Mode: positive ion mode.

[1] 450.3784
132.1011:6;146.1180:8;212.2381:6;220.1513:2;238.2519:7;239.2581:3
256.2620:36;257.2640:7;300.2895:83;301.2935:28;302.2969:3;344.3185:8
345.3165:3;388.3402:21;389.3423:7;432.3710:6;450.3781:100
Likely formula C24H51NO6 ([M+H]+, ion C24H52NO6+). Confidence 0.86. Elutes at 6.5 min.
Peak assignments: 450.3781: C24H52NO6+ (precursor) | 432.3710: C24H50NO5+ (loss of H2O) | 388.3402: C22H46NO4+ (loss of C2H6O2) | 344.3185: C20H42NO3+ (loss of C4H10O3) | 300.2895: C18H38NO2+ (loss of C6H14O4) | 256.2620: C16H34NO+ (loss of C8H18O5) | 238.2519: C16H32N+ | 212.2381: C14H30N+ | 146.1180: C7H16NO2+ | 132.1011: C6H14NO2+
Possible structures for C24H51NO6 [M+H]+ (probability): CCCCCCCCCCCCN(CCOCCO)CCOCCOCCOCCO (in silico): 0.16 | CCCCCCCCCCCCN(CCOCCOCCO)CCOCCOCCO: 0.08 | other: 0.76

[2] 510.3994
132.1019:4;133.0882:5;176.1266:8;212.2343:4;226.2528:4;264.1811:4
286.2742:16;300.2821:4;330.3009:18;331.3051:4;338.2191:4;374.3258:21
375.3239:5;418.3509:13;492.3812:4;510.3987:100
Candidate ion formulas, none certain: C26H56NO8+ (score 0.36, explains 85%). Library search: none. Elutes at 6.5 min.

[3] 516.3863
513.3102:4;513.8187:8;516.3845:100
Tentative composition C26H55NNaO7+. This ion alone may not settle the call. Elutes at 6.5 min.

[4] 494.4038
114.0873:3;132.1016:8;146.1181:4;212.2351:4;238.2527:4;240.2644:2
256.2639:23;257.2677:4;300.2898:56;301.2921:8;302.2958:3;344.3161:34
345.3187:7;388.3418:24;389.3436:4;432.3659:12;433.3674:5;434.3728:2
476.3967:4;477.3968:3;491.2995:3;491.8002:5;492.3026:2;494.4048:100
Likely formula C26H55NO7 ([M+H]+, ion C26H56NO7+). Confidence 0.81. Elutes at 6.5 min.
Peak assignments: 494.4048: C26H56NO7+ (precursor) | 476.3967: C26H54NO6+ (loss of H2O) | 432.3659: C24H50NO5+ (loss of C2H6O2) | 388.3418: C22H46NO4+ (loss of C4H10O3) | 344.3161: C20H42NO3+ (loss of C6H14O4) | 300.2898: C18H38NO2+ (loss of C8H18O5) | 256.2639: C16H34NO+ | 238.2527: C16H32N+ | 212.2351: C14H30N+ | 146.1181: C7H16NO2+ | 132.1016: C6H14NO2+
Possible structures for C26H55NO7 [M+H]+ (probability): CCCCCCCCCCCCN(CCOCCO)CCOCCOCCOCCOCCO (in silico): 0.09 | CCCCCCCCCCCCN(CCOCCOCCO)CCOCCOCCOCCO (in silico): 0.05 | CCCCCCCCCCCCN(CCO)CCOCCOCCOCCOCCOCCO (in silico): 0.03 | other: 0.83

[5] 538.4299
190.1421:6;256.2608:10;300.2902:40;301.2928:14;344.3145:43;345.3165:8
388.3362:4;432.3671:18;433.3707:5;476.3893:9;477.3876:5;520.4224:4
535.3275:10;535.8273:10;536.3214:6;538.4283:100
[M+H]+ of C28H59NO8; a weak lead is CCCCCCCCCCCCN(CCOCCOCCOCCO)CCOCCOCCOCCO or something close to it. This scan alone may not settle the call. Confidence 0.69. Elutes at 6.5 min.
Peak assignments: 538.4283: C28H60NO8+ (precursor) | 520.4224: C28H58NO7+ (loss of H2O) | 476.3893: C26H54NO6+ (loss of C2H6O2) | 432.3671: C24H50NO5+ (loss of C4H10O3) | 344.3145: C20H42NO3+ (loss of C8H18O5) | 300.2902: C18H38NO2+ | 256.2608: C16H34NO+ | 190.1421: C9H20NO3+
Possible structures for C28H59NO8 [M+H]+ (probability): CCCCCCCCCCCCN(CCOCCOCCOCCO)CCOCCOCCOCCO: 0.69 | other: 0.31

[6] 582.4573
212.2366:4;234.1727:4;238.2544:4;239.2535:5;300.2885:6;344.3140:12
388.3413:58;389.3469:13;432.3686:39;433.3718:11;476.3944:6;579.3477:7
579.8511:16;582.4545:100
Tentative composition C30H64NO9+. Confidence 0.64. Elutes at 6.5 min.
Peak assignments: 582.4545: C30H64NO9+ (precursor) | 476.3944: C26H54NO6+ (loss of C4H10O3) | 432.3686: C24H50NO5+ (loss of C6H14O4) | 388.3413: C22H46NO4+ (loss of C8H18O5) | 344.3140: C20H42NO3+ | 300.2885: C18H38NO2+ | 238.2544: C16H32N+ | 212.2366: C14H30N+
Possible structures for C30H63NO9 [M+H]+ (probability): CCCCCCCCCCCCN(CCOCCOCCOCCO)CCOCCOCCOCCOCCO (in silico): 0.22 | other: 0.78

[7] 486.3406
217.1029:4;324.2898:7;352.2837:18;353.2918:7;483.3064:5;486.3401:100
Likely formula C24H49NO7 ([M+Na]+, ion C24H49NNaO7+). This ion alone may not settle the call. Confidence 0.75. Elutes at 7.1 min.

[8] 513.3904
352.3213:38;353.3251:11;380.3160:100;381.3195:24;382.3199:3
Candidate ion formulas, none certain: C28H53N2O6+ (score 0.25, explains 100%). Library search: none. Elutes at 7.7 min.

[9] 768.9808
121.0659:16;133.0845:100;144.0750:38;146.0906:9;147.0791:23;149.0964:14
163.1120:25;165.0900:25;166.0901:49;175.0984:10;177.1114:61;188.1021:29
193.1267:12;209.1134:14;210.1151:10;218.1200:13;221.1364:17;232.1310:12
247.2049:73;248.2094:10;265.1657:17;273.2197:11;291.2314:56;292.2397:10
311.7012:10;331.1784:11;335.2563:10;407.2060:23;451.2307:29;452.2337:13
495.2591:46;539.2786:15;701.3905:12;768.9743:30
Fragments with one fitting formula: 146.0906 C5H12N3O2+. No formula scored well. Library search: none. Elutes at 8.1 min.

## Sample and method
Organism listed for the study: Homo sapiens
MS platform: maXis
Health: no asthma
Material: child mattress dust
Project: Mattress Dust
Tags: asthma
MassIVE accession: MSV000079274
